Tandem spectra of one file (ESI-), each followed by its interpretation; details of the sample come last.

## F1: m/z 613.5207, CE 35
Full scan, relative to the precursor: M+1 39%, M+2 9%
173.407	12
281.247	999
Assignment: Ion formula probably C40H69O4-. A better scan would help confirm this. Elutes at 2.9 min.
Peak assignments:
281.247 C18H33O2-

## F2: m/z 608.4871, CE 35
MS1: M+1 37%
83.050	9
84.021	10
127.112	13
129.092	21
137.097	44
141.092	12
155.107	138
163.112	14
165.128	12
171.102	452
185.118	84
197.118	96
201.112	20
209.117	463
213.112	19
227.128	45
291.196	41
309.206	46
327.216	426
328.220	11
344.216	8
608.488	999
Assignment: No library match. Ranked ion formulas (unconfirmed): C36H66NO6- (score 0.65, explains 100%). Assuming C36H66NO6-: assigned ions: 327.216 C18H31O5-, 309.206 C18H29O4-, 291.196 C18H27O3-, 227.128 C12H19O4-, 213.112 C11H17O4-, 209.117 C12H17O3-, 201.112 C10H17O4-, 197.118 C11H17O3-, 185.118 C10H17O3-, 171.102 C9H15O3-, 155.107 C9H15O2-, 137.097 C9H13O-, 129.092 C7H13O2-. Elutes at 2.8 min.

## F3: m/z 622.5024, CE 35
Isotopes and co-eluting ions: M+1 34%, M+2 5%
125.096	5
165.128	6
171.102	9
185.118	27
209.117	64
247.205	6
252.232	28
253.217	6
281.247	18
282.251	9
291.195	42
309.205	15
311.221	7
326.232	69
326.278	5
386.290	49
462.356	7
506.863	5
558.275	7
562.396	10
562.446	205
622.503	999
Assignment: Ion formula probably C37H68NO6-. Elutes at 2.9 min.
Peak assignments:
622.503 C37H68NO6- precursor
562.446 C34H60NO5- (C3H8O lost)
386.290 C21H40NO5-
326.232 C18H32NO4-
309.205 C18H29O4-
291.195 C18H27O3-
281.247 C18H33O2-
252.232 C16H30NO-
209.117 C12H17O3-
185.118 C10H17O3-
171.102 C9H15O3-

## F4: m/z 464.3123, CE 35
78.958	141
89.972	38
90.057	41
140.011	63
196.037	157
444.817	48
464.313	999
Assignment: Ion formula probably C23H47NO6P-. Elutes at 3.1 min.
Peak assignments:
464.313 C23H47NO6P- precursor
196.037 C5H11NO5P-
140.011 C2H7NO4P-
90.057 C3H8NO2-
78.958 O3P-

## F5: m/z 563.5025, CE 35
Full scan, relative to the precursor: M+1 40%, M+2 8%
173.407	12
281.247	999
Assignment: Composition C36H67O4-; not identified further. A better scan would help confirm this. Elutes at 2.9 min.
Peak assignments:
281.247 C18H33O2-

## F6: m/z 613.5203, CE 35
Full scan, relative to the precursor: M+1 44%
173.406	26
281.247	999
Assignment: Ion C40H69O4-, likely [M-H]- of C40H70O4; structure open. A better scan would help confirm this. Elutes at 3.0 min.
Peak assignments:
281.247 C18H33O2-
Structure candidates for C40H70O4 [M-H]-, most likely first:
9-[(Z)-octadec-9-enoyl]oxydocosa-10,13,16-trienoic acid, CCCCCC=CCC=CCC=CC(CCCCCCCC(=O)O)OC(=O)CCCCCCCC=CCCCCCCCC (27%)
4-octadec-9-enoyloxybut-2-ynyl octadec-9-enoate, CCCCCCCCC=CCCCCCCCC(=O)OCC#CCOC(=O)CCCCCCCC=CCCCCCCCC (5%)
CCCCCC=CCC=CCC=CCC=CCCCCCC(=O)OC(CCCCCCCCC)CCCCCCCC(=O)O (4%)
none of these (64%)

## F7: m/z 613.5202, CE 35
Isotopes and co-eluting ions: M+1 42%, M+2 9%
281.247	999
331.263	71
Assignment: Ion formula probably C40H69O4-. A better scan would help confirm this. Elutes at 2.9 min.
Peak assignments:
331.263 C22H35O2-
281.247 C18H33O2-

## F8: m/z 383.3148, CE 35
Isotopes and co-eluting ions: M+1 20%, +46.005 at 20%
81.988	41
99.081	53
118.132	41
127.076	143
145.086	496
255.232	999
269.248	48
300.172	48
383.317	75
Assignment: Ion C23H43O4-, likely [M-H]- of C23H44O4; structure open. Likely class: Fatty Acyls. Elutes at 2.8 min.
Peak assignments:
383.317 C23H43O4- precursor
269.248 C17H33O2-
255.232 C16H31O2-
145.086 C7H13O3-
127.076 C7H11O2-
99.081 C6H11O-
Structure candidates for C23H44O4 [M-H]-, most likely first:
CCCCCCCCCCCCCCCC(=O)OC(CCCCC)C(=O)O (in silico) (6%)
5-hexadecanoyloxyheptanoic acid, CCCCCCCCCCCCCCCC(=O)OC(CC)CCCC(=O)O (5%)
CCCCCCCCCCCCCCCC(=O)OCCCCCCC(=O)O (in silico) (3%)
none of these (86%)

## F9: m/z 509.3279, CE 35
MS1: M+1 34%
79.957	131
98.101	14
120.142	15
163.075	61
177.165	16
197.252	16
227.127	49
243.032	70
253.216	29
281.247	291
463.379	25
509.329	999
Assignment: Ion C29H49O5S-, likely [M-H]- of C29H50O5S; structure open. Likely class: Prenol lipids. A better scan would help confirm this. Elutes at 3.0 min.
Peak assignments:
509.329 C29H49O5S- precursor
281.247 C18H33O2-
253.216 C16H29O2-
243.032 C10H11O5S-
227.127 C12H19O4-
177.165 C13H21-
163.075 C10H11O2-
Structure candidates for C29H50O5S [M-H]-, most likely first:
Cc1c(C)c2c(c(C)c1OS(=O)(=O)O)CCC(C)(CCCC(C)CCCC(C)CCCC(C)C)O2 (in silico) (16%)
CCCC(CS(=O)(=O)O)Oc1c(C)c(C)c2c(c1C)CCC(C)(CCCC(C)CCCC(C)C)O2 (4%)
none of these (80%)

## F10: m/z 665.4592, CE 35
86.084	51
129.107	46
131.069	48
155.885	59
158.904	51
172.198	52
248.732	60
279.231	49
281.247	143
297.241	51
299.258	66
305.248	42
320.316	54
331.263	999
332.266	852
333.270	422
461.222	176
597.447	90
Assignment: Ion formula probably C38H65O9-. A better scan would help confirm this. Much of the strong signal is not assigned to this ion. Elutes at 2.8 min.

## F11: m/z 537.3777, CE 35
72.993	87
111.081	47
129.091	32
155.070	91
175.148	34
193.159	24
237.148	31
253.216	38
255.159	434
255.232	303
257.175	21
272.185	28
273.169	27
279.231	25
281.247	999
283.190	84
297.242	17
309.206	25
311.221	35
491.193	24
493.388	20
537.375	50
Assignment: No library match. No formula scored well. The spectrum may be mixed. Elutes at 3.0 min.

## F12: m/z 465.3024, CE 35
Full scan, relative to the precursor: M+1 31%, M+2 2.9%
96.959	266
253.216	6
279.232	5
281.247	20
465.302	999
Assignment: Ion C27H45O4S-, likely [M-H]- of C27H46O4S; structure open. Likely class: Steroids and steroid derivatives. Elutes at 2.8 min.
Peak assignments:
465.302 C27H45O4S- precursor
281.247 C18H33O2-
96.959 HO4S-
Structure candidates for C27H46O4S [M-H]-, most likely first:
cholesterol sulfate, CC(C)CCCC(C)C1CCC2C3CC=C4CC(OS(=O)(=O)O)CCC4(C)C3CCC12C (32%)
CC(C)CCCC(C)C1CCC2C3CC=C4CCCC(OS(=O)(=O)O)C4(C)C3CCC12C (7%)
CC(CCC(C)(C)C)C1CCC2C3CC=C4CC(OS(=O)(=O)O)CCC4(C)C3CCC12C (7%)
CC(C)CCCC(C)C1CC2C3CC=C4CC(OS(=O)(=O)O)CCC4(C)C3CCC2(C)C1 (7%)
CC(C)CCCC(C)C1CCC2C3CC=C4C(OS(=O)(=O)O)CCCC4(C)C3CCC12C (3%)
none of these (44%)

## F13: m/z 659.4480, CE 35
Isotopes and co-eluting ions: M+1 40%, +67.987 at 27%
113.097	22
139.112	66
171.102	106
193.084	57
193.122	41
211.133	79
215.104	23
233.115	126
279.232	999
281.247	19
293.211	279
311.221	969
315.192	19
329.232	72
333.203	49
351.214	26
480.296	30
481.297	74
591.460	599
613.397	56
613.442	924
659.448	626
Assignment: Ion formula probably C37H64NaO8-. This ion alone may not settle the call. Elutes at 2.9 min.
Peak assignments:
659.448 C37H64NaO8- precursor
613.442 C36H62NaO6- (CH2O2 lost)
233.115 C12H18NaO3-
211.133 C12H19O3-
193.122 C12H17O2-
193.084 C9H14NaO3-
171.102 C9H15O3-
139.112 C9H15O-

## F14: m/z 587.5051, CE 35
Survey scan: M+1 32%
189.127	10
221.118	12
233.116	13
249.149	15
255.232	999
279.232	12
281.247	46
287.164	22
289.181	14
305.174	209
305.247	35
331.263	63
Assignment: [M-H]- of C38H68O4; a weak lead is 9-hexadecanoyloxydocosa-10,13,16-trienoic acid, CCCCCC=CCC=CCC=CC(CCCCCCCC(=O)O)OC(=O)CCCCCCCCCCCCCCC or something close to it. Elutes at 2.8 min.
Peak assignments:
331.263 C22H35O2-
305.174 C18H25O4-
281.247 C18H33O2-
255.232 C16H31O2-
Structure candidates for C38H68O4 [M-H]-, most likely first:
9-hexadecanoyloxydocosa-10,13,16-trienoic acid, CCCCCC=CCC=CCC=CC(CCCCCCCC(=O)O)OC(=O)CCCCCCCCCCCCCCC (41%)
none of these (59%)

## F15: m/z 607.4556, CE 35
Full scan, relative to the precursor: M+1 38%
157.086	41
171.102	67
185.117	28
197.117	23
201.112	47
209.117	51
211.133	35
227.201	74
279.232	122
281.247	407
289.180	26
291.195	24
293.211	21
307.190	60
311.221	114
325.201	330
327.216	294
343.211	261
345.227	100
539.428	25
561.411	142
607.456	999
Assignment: Ion formula probably C36H63O7-. Elutes at 3.0 min.
Peak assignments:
607.456 C36H63O7- precursor
561.411 C34H57O6- (C2H6O lost)
539.428 C32H59O6- (C4H4O lost)
345.227 C18H33O6-
343.211 C18H31O6-
327.216 C18H31O5-
325.201 C18H29O5-
311.221 C18H31O4-
307.190 C18H27O4-
293.211 C18H29O3-
291.195 C18H27O3-
289.180 C18H25O3-
281.247 C18H33O2-
279.232 C18H31O2-
227.201 C14H27O2-
211.133 C12H19O3-
209.117 C12H17O3-
201.112 C10H17O4-
197.117 C11H17O3-
185.117 C10H17O3-
171.102 C9H15O3-
157.086 C8H13O3-

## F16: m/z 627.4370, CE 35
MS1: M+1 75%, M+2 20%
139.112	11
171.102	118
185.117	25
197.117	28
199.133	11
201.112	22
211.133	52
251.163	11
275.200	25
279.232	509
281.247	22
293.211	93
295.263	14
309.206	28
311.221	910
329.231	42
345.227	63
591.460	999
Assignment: Ion formula probably C36H64ClO6-. This ion alone may not settle the call. Elutes at 3.1 min.
Peak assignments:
591.460 C36H63O6- (HCl lost)
345.227 C18H33O6-
329.231 C18H33O5-
311.221 C18H31O4-
293.211 C18H29O3-
279.232 C18H31O2-
211.133 C12H19O3-
171.102 C9H15O3-

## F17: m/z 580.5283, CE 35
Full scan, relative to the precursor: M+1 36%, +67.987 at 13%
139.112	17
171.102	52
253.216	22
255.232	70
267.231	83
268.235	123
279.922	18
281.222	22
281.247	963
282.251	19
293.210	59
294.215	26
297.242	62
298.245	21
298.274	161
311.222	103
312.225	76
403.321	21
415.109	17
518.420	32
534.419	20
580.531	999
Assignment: Ion formula probably C36H70NO4-. A better scan would help confirm this. Elutes at 2.9 min.
Peak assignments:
580.531 C36H70NO4- precursor
311.222 C18H31O4-
298.274 C18H36NO2-
297.242 C18H33O3-
293.210 C18H29O3-
281.247 C18H33O2-
267.231 C17H31O2-
255.232 C16H31O2-
171.102 C9H15O3-

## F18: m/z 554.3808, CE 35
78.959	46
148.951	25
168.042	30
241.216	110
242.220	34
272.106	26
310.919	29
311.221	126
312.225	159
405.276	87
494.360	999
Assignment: A weak lead: LPC O-18:0, C26H56NO6P, [M+HCOO]-. A better scan would help confirm this. The spectrum may be mixed. Elutes at 3.1 min.
Peak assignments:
494.360 C25H53NO6P- (C2H4O2 lost)
405.276 C21H42O5P-
241.216 C15H29O2-
78.959 O3P-

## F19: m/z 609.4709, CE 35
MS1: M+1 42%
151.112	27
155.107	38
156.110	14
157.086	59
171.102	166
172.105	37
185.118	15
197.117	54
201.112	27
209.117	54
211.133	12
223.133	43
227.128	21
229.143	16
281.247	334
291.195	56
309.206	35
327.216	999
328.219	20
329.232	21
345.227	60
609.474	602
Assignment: Ion formula probably C36H65O7-. Elutes at 3.0 min.
Peak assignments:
609.474 C36H65O7- precursor
345.227 C18H33O6-
327.216 C18H31O5-
291.195 C18H27O3-
281.247 C18H33O2-
223.133 C13H19O3-
209.117 C12H17O3-
197.117 C11H17O3-
171.102 C9H15O3-
157.086 C8H13O3-

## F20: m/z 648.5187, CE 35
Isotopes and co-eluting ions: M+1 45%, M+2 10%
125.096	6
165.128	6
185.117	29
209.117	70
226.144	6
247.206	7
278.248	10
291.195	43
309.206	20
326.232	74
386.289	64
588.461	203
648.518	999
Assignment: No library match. Ranked ion formulas (unconfirmed): C39H70NO6- (score 0.80, explains 100%). The first would be C39H71NO6 as [M-H]-. Assuming C39H70NO6-: fragment formulas: 588.461 C36H62NO5-, 386.289 C21H40NO5-, 326.232 C18H32NO4-, 309.206 C18H29O4-, 291.195 C18H27O3-, 278.248 C18H32NO-, 209.117 C12H17O3-, 185.117 C10H17O3-. Elutes at 3.0 min.

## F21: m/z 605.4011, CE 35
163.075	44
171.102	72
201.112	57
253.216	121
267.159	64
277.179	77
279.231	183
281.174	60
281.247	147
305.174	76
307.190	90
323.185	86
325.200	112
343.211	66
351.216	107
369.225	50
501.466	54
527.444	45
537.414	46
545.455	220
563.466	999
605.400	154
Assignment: Ion formula probably C35H57O8-. A better scan would help confirm this. The spectrum may be mixed. Elutes at 3.0 min.

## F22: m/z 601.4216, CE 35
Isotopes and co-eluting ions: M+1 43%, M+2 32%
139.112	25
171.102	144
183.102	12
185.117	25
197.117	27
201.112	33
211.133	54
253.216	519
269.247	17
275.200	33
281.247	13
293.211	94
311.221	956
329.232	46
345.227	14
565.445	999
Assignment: Ion formula probably C34H62ClO6-. Elutes at 3.0 min.
Peak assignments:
565.445 C34H61O6- (HCl lost)
329.232 C18H33O5-
311.221 C18H31O4-
293.211 C18H29O3-
253.216 C16H29O2-
211.133 C12H19O3-
171.102 C9H15O3-

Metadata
Sample origin: Homo sapiens
Instrument: Obitrap ID-X Tribrid
Decomposition stage: Skeletonised
Clinical group: deceased body donor
Method: HILIC, negative ESI, metabolomics
Time: 872 days post-mortem
Material: tibial bone
Project: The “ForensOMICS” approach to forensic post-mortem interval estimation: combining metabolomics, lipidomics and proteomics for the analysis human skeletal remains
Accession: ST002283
